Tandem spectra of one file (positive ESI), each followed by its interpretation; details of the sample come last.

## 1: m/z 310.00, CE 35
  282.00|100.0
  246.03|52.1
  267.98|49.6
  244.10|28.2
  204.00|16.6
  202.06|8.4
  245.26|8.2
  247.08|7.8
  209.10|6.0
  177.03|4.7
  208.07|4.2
Likely inorganic or metal-containing ion. This scan alone may not settle the call. RT = 4.2 min

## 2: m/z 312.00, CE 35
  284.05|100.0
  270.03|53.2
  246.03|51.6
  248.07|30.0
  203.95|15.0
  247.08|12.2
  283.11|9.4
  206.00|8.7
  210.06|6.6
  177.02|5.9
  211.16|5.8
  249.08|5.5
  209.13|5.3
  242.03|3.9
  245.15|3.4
Likely inorganic or metal-containing ion. This scan alone may not settle the call. RT = 4.3 min

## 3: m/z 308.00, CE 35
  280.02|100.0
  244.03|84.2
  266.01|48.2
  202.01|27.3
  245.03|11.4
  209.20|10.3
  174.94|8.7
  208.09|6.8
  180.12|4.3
Likely inorganic or metal-containing ion. This scan alone may not settle the call. RT = 4.3 min

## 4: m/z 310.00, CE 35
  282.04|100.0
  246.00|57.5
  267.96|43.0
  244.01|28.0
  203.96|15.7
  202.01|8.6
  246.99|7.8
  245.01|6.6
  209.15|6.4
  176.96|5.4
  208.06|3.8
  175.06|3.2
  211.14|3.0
Likely inorganic or metal-containing ion. This scan alone may not settle the call. RT = 4.3 min

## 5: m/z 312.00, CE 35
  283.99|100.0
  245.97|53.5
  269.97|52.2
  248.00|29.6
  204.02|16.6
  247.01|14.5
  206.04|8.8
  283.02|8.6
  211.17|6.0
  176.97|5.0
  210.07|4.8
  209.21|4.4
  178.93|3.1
Likely inorganic or metal-containing ion. This scan alone may not settle the call. RT = 4.3 min

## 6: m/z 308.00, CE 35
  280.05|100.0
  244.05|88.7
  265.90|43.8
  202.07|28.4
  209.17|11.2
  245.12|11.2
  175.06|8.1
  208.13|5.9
Likely inorganic or metal-containing ion. This scan alone may not settle the call. RT = 4.3 min

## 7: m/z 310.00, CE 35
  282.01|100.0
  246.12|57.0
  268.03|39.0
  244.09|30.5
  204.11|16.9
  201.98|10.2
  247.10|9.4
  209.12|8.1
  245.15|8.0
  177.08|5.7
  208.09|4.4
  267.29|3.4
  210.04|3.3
Likely inorganic or metal-containing ion. This scan alone may not settle the call. RT = 4.3 min

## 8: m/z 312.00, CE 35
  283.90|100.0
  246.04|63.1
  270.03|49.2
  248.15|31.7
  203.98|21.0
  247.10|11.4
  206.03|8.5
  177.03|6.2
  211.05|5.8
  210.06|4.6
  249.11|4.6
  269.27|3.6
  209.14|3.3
Likely inorganic or metal-containing ion. This scan alone may not settle the call. RT = 4.3 min

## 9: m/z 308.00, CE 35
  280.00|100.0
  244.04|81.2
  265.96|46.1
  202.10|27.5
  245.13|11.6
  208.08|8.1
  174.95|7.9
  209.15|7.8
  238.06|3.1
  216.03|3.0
Likely inorganic or metal-containing ion. This scan alone may not settle the call. RT = 4.3 min

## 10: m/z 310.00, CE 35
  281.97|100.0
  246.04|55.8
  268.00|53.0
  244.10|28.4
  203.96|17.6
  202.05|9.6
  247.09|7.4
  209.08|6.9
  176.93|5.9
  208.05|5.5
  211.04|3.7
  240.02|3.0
Likely inorganic or metal-containing ion. This scan alone may not settle the call. RT = 4.3 min

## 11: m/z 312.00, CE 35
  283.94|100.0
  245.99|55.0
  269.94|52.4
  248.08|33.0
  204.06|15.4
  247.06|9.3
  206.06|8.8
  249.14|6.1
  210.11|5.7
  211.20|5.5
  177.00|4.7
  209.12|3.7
Likely inorganic or metal-containing ion. This scan alone may not settle the call. RT = 4.3 min

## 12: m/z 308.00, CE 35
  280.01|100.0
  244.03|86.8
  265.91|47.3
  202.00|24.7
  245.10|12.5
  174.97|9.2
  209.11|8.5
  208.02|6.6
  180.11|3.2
Likely inorganic or metal-containing ion. This scan alone may not settle the call. RT = 4.4 min

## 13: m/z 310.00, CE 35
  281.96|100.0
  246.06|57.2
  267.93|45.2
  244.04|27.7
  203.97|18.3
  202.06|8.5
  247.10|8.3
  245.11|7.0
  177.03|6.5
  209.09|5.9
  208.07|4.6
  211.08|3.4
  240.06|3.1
Likely inorganic or metal-containing ion. This scan alone may not settle the call. RT = 4.4 min

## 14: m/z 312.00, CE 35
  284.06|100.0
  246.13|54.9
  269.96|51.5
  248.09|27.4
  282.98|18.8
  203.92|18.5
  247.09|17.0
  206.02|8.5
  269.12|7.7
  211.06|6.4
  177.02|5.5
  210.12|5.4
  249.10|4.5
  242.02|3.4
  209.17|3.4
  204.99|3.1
Likely inorganic or metal-containing ion. This scan alone may not settle the call. RT = 4.4 min

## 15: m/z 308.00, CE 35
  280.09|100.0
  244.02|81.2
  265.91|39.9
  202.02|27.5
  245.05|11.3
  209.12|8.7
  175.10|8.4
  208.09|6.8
Likely inorganic or metal-containing ion. This scan alone may not settle the call. RT = 4.4 min

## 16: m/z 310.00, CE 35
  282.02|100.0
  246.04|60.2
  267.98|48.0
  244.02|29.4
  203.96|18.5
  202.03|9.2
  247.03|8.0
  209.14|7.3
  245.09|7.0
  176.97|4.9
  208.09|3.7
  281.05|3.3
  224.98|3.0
Likely inorganic or metal-containing ion. This scan alone may not settle the call. RT = 4.4 min

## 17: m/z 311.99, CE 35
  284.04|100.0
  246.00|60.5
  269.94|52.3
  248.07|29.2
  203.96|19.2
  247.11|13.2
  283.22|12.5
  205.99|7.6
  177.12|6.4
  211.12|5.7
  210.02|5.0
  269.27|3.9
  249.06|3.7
Likely inorganic or metal-containing ion. This scan alone may not settle the call. RT = 4.4 min

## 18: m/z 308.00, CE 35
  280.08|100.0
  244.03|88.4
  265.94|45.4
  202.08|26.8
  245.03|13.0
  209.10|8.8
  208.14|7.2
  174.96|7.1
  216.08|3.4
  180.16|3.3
Likely inorganic or metal-containing ion. This scan alone may not settle the call. RT = 4.4 min

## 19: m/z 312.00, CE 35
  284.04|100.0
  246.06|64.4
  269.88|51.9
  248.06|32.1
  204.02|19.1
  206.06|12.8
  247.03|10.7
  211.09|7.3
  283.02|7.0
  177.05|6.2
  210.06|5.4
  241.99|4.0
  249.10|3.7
Likely inorganic or metal-containing ion. This scan alone may not settle the call. RT = 4.4 min

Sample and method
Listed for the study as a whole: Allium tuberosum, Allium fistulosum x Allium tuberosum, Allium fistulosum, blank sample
Mass spectrometer: LTQ-FT (Thermo Fisher Scientific)
This injection: cultivar: Kinumidori; tissue: leaf; organism: Allium tuberosum
Title: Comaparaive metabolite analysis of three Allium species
